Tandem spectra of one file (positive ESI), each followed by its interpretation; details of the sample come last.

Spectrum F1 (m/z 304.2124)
91.054:4428 C7H7+
109.021:567
119.085:9999 C9H11+
121.101:1025 C9H13+
131.086:595 C10H11+
136.112:1611
167.106:601 C10H15O2+
184.207:770 C12H26N+
212.238:820
Assignment: Likely formula C15H26O5 ([M+NH4]+, ion C15H30NO5+). Confidence 0.73. tR 341 s.

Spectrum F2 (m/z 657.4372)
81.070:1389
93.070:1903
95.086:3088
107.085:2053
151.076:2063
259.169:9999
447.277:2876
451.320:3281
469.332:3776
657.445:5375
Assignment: Ranked ion formulas (unconfirmed): C39H61O8+ (94% of fragment height). Small ions: 151.076 C9H11O2+, 107.085 C8H11+, 95.086 C7H11+, 93.070 C7H9+, 81.070 C6H9+. tR 343 s.

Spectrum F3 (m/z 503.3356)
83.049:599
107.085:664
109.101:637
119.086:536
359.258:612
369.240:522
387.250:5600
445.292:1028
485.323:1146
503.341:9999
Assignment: Ranked ion formulas (unconfirmed): C29H44N4NaO2+ (92% of fragment height). Small ions: 119.086 C9H11+, 109.101 C8H13+, 107.085 C8H11+, 83.049 C5H7O+. tR 346 s.

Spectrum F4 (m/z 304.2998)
91.054:6069 C7H7+
212.237:3518 C14H30N+ (loss of C7H8)
304.300:9999 precursor
Assignment: [M]+ of C21H38N: Benzododecinium, CCCCCCCCCCCC[N+](C)(C)Cc1ccccc1, or an isomer much like it. Likely class: Benzene and substituted derivatives. Confidence 0.97. tR 346 s.
Structure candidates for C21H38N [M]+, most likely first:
Benzododecinium, CCCCCCCCCCCC[N+](C)(C)Cc1ccccc1 97%
not listed 3%

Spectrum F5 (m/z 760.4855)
97.101:3838 C7H13+
107.086:1507 C8H11+
125.096:5380 C8H13O+
189.112:5087 C9H17O4+
227.128:9999 C12H19O4+
293.211:3730 C18H29O3+
397.221:2510 C21H33O7+
399.237:2575 C21H35O7+
415.233:3618 C21H35O8+
569.332:1854 C30H49O10+
Assignment: Likely formula C39H66O13 ([M+NH4]+, ion C39H70NO13+). Confidence 0.87. tR 347 s.

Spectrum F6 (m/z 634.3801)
83.086:3903 C6H11+
97.101:5600 C7H13+
107.086:2946 C8H11+
125.096:9140 C8H13O+
175.097:3435 C8H15O4+
189.112:4589 C9H17O4+
213.112:5917 C11H17O4+
227.127:9999 C12H19O4+
383.205:4489 C20H31O7+
429.248:2605 C22H37O8+
Assignment: Likely formula C31H52O12 ([M+NH4]+, ion C31H56NO12+). Confidence 0.88. tR 348 s.

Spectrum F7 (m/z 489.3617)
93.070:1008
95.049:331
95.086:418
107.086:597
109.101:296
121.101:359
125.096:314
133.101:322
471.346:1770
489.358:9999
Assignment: Small ions: 133.101 C10H13+, 125.096 C8H13O+, 121.101 C9H13+, 109.101 C8H13+, 107.086 C8H11+, 95.086 C7H11+, 95.049 C6H7O+, 93.070 C7H9+. tR 348 s.

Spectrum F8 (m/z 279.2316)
81.070:9999 C6H9+
93.070:2215 C7H9+
95.085:9428 C7H11+
107.085:2431 C8H11+
109.101:4174 C8H13+
121.101:2077 C9H13+
123.116:2048 C9H15+
135.117:1595 C10H15+
137.132:1565 C10H17+
279.232:4145 precursor
Assignment: Probably FA 18:3, C18H30O2, as [M+H]+. Confidence 0.83. tR 351 s.

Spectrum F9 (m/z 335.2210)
89.060:3288
93.070:2685 C7H9+
95.085:2130 C7H11+
111.080:3137 C7H11O+
123.081:1783 C8H11O+
179.107:1780 C11H15O2+
191.106:9999 C12H15O2+
243.175:1916
289.179:6484 C18H25O3+ (loss of C2H6O)
335.220:5058 precursor
Assignment: Likely formula C20H30O4 ([M+H]+, ion C20H31O4+). Confidence 0.86. tR 351 s.

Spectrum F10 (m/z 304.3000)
91.054:5595 C7H7+
212.237:3423 C14H30N+ (loss of C7H8)
304.300:9999 precursor
Assignment: [M]+ of C21H38N: Benzododecinium, CCCCCCCCCCCC[N+](C)(C)Cc1ccccc1, or an isomer much like it. Likely class: Benzene and substituted derivatives. Confidence 0.97. tR 352 s.
Structure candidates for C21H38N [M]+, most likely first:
Benzododecinium, CCCCCCCCCCCC[N+](C)(C)Cc1ccccc1 97%
not listed 3%

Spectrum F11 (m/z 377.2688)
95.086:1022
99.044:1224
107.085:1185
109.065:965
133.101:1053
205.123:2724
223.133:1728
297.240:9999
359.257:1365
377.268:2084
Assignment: Mass differences fit H2O to 359.257. Small ions: 133.101 C10H13+, 109.065 C7H9O+, 107.085 C8H11+, 99.044 C5H7O2+, 95.086 C7H11+. tR 352 s.

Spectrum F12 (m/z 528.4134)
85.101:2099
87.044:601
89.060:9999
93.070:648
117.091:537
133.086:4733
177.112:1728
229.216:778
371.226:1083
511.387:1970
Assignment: Mass differences fit NH3 to 511.387. Small ions: 133.086 C6H13O3+, 117.091 C6H13O2+, 93.070 C7H9+, 89.060 C4H9O2+, 87.044 C4H7O2+, 85.101 C6H13+. tR 352 s.

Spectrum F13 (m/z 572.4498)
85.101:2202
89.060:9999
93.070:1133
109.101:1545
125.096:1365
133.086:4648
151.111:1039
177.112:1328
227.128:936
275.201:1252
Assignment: Ranked ion formulas (unconfirmed): C30H63NNaO7+ (93% of fragment height). Small ions: 151.111 C10H15O+, 133.086 C6H13O3+, 125.096 C8H13O+, 109.101 C8H13+, 93.070 C7H9+, 89.060 C4H9O2+, 85.101 C6H13+. tR 352 s.

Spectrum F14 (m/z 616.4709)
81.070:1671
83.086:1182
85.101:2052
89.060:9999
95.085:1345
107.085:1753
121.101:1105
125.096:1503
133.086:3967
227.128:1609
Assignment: Small ions: 133.086 C6H13O3+, 125.096 C8H13O+, 121.101 C9H13+, 107.085 C8H11+, 95.085 C7H11+, 89.060 C4H9O2+, 85.101 C6H13+, 83.086 C6H11+, 81.070 C6H9+. tR 352 s.

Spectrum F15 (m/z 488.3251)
81.070:1045 C6H9+
91.054:3745 C7H7+
93.070:9999 C7H9+
95.049:1938 C6H7O+
105.033:6640 C7H5O+
111.081:2195 C7H11O+
125.096:1708 C8H13O+
283.096:1108
349.164:2303
453.191:909
Assignment: Ion formula probably C22H50NO8S+. This ion alone may not settle the call. Confidence 0.51. tR 353 s.

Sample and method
Study organism: Homo sapiens
Instrument: Q Exactive
Sample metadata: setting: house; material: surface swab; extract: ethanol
Dataset: Homechem LCMS data
Accession: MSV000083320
